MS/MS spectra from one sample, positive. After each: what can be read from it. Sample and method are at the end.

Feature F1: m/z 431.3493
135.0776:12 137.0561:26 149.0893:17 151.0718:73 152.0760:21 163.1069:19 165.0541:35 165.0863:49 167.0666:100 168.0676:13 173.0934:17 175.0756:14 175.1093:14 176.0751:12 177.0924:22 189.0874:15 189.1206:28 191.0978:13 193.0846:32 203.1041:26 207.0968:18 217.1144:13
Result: Tentative composition C28H47O3+. A better scan would help confirm this. Some main peaks are unassigned, so the spectrum may be mixed. RT 10.9 min.

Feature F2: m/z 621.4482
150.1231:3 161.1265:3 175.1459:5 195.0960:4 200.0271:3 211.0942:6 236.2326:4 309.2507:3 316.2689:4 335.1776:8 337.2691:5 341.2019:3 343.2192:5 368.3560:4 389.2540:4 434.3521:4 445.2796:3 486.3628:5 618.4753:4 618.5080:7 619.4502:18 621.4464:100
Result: Tentative composition C38H62NaO5+. This ion alone may not settle the call. RT 10.9 min.

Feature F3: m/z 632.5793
111.1254:3 113.0917:2 151.1261:3 200.1461:3 203.1829:5 209.1183:4 233.0752:12 249.1040:3 283.2612:100[C18H35O2+] 284.2607:18 285.2672:3 307.2636:5[C20H35O2+] 319.1817:3 337.2719:10[C21H37O3+] 345.2021:6 346.2122:5 347.2261:4 349.1914:2 423.3327:2 629.4337:7 629.4796:6 630.4389:6
Result: C37H78NO6+; most likely C37H74O6 as [M+NH4]+. No structure assigned. Class: Fatty Acyls. A better scan would help confirm this. RT 10.9 min.
Structure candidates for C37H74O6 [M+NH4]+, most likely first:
- CCCCCCCCCCCCCCCC(=O)OCCOCCOCCOCCOCCCCCCCCCCCCC 0.45
- other 0.55

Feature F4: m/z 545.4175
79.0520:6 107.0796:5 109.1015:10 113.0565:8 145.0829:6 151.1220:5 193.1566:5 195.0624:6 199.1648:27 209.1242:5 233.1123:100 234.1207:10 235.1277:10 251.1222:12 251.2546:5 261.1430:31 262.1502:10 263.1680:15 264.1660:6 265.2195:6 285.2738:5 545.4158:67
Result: Tentative composition C32H58NaO5+. A better scan would help confirm this. Some main peaks are unassigned, so the spectrum may be mixed. RT 10.9 min.

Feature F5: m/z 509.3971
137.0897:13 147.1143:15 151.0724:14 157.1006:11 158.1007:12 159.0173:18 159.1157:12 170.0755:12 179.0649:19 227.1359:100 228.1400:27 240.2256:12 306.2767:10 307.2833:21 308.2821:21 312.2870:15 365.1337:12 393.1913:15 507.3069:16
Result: Low-mass fragments fit 159.1157 C12H15+, 157.1006 C12H13+. RT 11.0 min.

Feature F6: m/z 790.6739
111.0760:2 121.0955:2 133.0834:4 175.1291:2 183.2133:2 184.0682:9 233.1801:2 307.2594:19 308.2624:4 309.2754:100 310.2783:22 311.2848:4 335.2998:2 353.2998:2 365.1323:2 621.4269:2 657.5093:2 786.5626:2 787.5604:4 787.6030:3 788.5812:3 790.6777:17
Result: Tentative composition C45H92NO9+. A better scan would help confirm this. Some main peaks are unassigned, so the spectrum may be mixed. RT 11.0 min.

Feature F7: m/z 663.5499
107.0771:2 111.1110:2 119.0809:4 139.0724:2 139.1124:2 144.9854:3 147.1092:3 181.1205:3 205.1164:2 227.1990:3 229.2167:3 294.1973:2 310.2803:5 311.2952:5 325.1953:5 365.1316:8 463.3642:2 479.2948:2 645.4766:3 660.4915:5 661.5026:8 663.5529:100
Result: Tentative composition C41H75O6+. A better scan would help confirm this. RT 11.0 min.

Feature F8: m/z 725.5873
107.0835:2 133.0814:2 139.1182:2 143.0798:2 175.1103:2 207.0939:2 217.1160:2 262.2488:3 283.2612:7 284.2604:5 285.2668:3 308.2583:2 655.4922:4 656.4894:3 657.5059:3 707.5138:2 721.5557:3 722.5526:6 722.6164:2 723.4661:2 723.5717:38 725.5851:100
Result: Tentative composition C41H82NaO8+. This ion alone may not settle the call. RT 11.0 min.

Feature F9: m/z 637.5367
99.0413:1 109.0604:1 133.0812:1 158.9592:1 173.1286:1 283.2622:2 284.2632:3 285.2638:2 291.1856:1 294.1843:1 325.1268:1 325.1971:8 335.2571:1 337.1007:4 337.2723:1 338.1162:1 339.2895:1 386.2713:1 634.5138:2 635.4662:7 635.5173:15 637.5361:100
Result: Tentative composition C39H73O6+. A better scan would help confirm this. RT 11.1 min.

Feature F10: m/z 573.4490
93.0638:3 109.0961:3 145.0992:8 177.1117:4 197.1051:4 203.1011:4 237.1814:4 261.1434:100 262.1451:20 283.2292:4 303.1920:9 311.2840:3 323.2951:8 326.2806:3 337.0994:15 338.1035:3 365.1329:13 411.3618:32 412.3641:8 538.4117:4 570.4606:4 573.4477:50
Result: Composition C36H61O5+; not identified further. A better scan would help confirm this. Some main peaks are unassigned, so the spectrum may be mixed. RT 11.1 min.

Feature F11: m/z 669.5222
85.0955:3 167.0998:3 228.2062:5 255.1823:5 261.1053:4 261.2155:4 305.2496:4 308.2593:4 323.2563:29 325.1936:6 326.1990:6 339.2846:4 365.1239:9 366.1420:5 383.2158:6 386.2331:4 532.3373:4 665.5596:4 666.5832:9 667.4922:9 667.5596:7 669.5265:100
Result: No confident match or formula. RT 11.1 min.

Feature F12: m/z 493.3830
223.1268:4 236.2354:1 269.1328:27 270.1378:5 271.1327:1 381.2581:97[C20H38NaO5+] 382.2629:21 383.2671:3 493.3826:100[C28H54NaO5+ precursor]
Result: C28H54NaO5+; most likely C28H54O5 as [M+Na]+. No structure assigned. RT 11.2 min.
Structure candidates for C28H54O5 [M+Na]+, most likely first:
- 2-ethylhexyl 6-[6-(2-ethylhexoxy)-6-oxohexoxy]hexanoate, CCCCC(CC)COC(=O)CCCCCOCCCCCC(=O)OCC(CC)CCCC 0.21
- CCCCC(CC)COC(=O)CC(OCC(CC)CCCC)C(=O)OCC(CC)CCCC (in silico) 0.03
- other 0.76

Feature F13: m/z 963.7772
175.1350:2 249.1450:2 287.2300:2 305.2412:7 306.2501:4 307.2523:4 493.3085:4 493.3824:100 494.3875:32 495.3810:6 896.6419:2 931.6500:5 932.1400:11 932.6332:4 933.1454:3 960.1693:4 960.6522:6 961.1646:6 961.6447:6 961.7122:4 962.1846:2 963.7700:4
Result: Tentative composition C56H108NaO10+. This ion alone may not settle the call. RT 11.2 min.

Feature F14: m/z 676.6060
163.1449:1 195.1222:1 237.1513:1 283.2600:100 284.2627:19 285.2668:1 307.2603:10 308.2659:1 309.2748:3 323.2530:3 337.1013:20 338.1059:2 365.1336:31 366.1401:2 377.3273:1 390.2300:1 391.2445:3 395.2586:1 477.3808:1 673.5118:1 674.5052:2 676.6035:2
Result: Tentative composition C39H82NO7+. Some main peaks are unassigned, so the spectrum may be mixed. RT 11.3 min.

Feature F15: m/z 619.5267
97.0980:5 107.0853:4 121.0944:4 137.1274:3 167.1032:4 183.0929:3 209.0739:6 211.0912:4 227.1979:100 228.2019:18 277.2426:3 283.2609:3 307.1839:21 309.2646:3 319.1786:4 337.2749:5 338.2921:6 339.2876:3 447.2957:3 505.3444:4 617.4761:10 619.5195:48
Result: Tentative composition C39H71O5+. This ion alone may not settle the call. Some main peaks are unassigned, so the spectrum may be mixed. RT 11.3 min.

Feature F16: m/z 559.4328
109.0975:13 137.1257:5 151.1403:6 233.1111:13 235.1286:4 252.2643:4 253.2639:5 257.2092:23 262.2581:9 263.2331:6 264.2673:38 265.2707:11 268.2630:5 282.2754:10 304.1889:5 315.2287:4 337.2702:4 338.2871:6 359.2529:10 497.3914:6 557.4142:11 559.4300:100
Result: Composition C33H60NaO5+; not identified further. This ion alone may not settle the call. RT 11.4 min.

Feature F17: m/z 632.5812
89.0580:1 195.1198:1 239.2376:1 245.2247:3 283.2143:2 283.2614:100[C18H35O2+] 284.2637:17 285.2644:3 307.2613:4[C20H35O2+] 309.2797:2 317.1725:6 323.2573:2 345.2212:2 348.2164:1 353.2617:1 375.2492:1 629.4789:2 630.4873:3
Result: C37H78NO6+; most likely C37H74O6 as [M+NH4]+. No structure assigned. Class: Fatty Acyls. RT 11.4 min.
Structure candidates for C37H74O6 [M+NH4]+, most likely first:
- CCCCCCCCCCCCCCCC(=O)OCCOCCOCCOCCOCCCCCCCCCCCCC 0.30
- CCCCCCCCCCCCCCCCCCCCCCCCCCCCC(=O)OCCOCCOCCOCCO (in silico) 0.07
- other 0.63

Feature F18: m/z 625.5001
113.1290:2 135.1140:2 211.0964:2 227.1962:4 228.2001:4 295.2001:1 307.2632:2[C20H35O2+] 313.2745:2 317.1821:2 323.2625:2 325.1920:2 337.2705:3[C19H38NaO3+] 341.1857:2 342.2152:1 343.2167:3 411.3655:3 527.4094:2 559.4322:41 560.4380:6 561.4250:1 623.5145:5 625.4997:100[C35H70NaO7+ precursor]
Result: Tentatively CCCCCCCCCCCCCOCCOCCOCCOCCOCCOC(=O)CCCCCCCCCCC or a related isomer (C35H70O7, [M+Na]+). This ion alone may not settle the call. RT 11.4 min.

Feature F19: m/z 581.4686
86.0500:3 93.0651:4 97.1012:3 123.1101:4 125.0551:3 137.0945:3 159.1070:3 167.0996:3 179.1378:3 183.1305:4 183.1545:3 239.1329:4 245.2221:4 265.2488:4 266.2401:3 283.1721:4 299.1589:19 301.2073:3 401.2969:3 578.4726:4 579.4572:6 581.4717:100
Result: Low-mass fragments fit 97.1012 C7H13+. RT 11.4 min.

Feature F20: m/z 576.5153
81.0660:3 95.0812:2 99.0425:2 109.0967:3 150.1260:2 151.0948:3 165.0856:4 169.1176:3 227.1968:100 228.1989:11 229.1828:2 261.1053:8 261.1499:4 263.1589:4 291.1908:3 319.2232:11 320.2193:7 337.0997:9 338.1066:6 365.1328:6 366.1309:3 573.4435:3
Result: Tentative composition C33H70NO6+. A better scan would help confirm this. Some main peaks are unassigned, so the spectrum may be mixed. RT 11.5 min.

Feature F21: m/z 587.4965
97.0959:5 151.0896:4 235.1644:4 261.1433:8 262.1399:4 283.2617:100[C18H35O2+] 283.3042:6 284.2637:26 301.1736:4 303.1891:32 304.1944:9 305.2477:4[C20H33O2+] 307.2647:4 329.2082:4 418.2476:4 474.3127:10 475.3029:7 530.3856:8 531.3817:4 585.4495:16 585.5081:5 587.4999:21[C36H68NaO4+ precursor]
Result: Tentative composition C36H68NaO4+. A better scan would help confirm this. RT 11.5 min.

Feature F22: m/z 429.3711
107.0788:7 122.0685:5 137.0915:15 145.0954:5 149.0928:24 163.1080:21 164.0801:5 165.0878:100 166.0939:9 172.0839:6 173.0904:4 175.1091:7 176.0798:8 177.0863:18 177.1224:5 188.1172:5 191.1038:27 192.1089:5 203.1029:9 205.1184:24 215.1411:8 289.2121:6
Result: Composition C29H49O2+; not identified further. Some main peaks are unassigned, so the spectrum may be mixed. RT 11.5 min.

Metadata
Species: Homo sapiens
Mass spectrometer: maXis
Study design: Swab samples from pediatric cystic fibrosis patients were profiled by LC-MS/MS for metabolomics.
Clinical group: pediatric cystic fibrosis
Method: maXis LC-MS/MS
Title: Pediatric CF samples
